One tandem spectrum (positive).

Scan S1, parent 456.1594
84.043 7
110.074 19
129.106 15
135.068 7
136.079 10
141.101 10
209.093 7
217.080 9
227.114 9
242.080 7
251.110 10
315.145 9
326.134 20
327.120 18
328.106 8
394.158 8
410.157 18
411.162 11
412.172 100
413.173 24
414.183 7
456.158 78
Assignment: Ion formula probably C20H22N7O6+. Retention time: 160 s.
Peak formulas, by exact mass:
141.101 C7H13N2O+
209.093 C10H13N2O3+
227.114 C9H15N4O3+
251.110 C6H15N6O5+
315.145 C16H19N4O3+ (C4H3N3O3 lost)
327.120 C15H15N6O3+ (C5H7NO3 lost)
410.157 C19H20N7O4+ (CH2O2 lost)
411.162 C19H21N7O4+•
412.172 C19H22N7O4+ (CO2 lost)
456.158 precursor
Possible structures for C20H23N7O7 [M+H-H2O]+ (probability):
25% Folinic acid, Nc1nc(=O)c2c([nH]1)NCC(CNc1ccc(C(=O)NC(CCC(=O)O)C(=O)O)cc1)N2C=O
75% something else

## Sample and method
Source: Mus musculus
Instrument: maXis 4G
Sample: extract: methanol-water (7:3); material: liver; treatment: vehicle
Dataset: Bile acids gavage experiment
Accession: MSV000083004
